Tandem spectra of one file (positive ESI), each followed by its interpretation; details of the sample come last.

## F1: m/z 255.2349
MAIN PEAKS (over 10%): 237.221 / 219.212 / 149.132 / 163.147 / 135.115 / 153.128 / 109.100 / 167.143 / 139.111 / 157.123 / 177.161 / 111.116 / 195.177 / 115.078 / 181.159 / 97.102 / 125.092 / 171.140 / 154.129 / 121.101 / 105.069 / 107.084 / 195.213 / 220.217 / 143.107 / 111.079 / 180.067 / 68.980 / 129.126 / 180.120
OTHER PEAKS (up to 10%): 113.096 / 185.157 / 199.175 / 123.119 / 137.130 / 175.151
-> Best ion formula, uncertain: C16H31O2+. (p = 0.80). Eluted at 557 s.
Assigned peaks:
97.102: C7H13+
105.069: C8H9+
107.084: C8H11+
109.100: C8H13+
111.079: C7H11O+
111.116: C8H15+
113.096: C7H13O+
121.101: C9H13+
129.126: C8H17O+
135.115: C10H15+
139.111: C9H15O+
143.107: C8H15O2+
153.128: C10H17O+
157.123: C9H17O2+ loss of C7H14
167.143: C11H19O+ loss of C5H12O
181.159: C12H21O+ loss of C4H10O
195.213: C14H27+ loss of C2H4O2
219.212: C16H27+ loss of 2 H2O
237.221: C16H29O+ loss of H2O

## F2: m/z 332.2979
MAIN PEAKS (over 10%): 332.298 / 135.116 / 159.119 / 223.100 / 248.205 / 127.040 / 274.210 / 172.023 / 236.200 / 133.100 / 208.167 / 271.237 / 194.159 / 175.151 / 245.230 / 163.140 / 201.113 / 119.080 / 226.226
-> Best ion formula, uncertain: C22H38NO+. A better scan would help confirm this. Some main peaks are unassigned, so the spectrum may be mixed. Eluted at 588 s.

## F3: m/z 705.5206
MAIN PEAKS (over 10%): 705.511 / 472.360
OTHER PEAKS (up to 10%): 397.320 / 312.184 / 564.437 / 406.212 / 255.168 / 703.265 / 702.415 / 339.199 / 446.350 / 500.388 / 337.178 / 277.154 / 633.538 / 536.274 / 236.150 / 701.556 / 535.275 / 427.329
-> Best ion formula, uncertain: C36H74NaO11+. Another ion of the same compound would help confirm this. Eluted at 625 s.

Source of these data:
Species: Cyanobacteria
MS platform: maXis
Preparation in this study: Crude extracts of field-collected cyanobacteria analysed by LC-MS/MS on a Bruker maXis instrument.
Method: maXis LC-MS/MS
Material: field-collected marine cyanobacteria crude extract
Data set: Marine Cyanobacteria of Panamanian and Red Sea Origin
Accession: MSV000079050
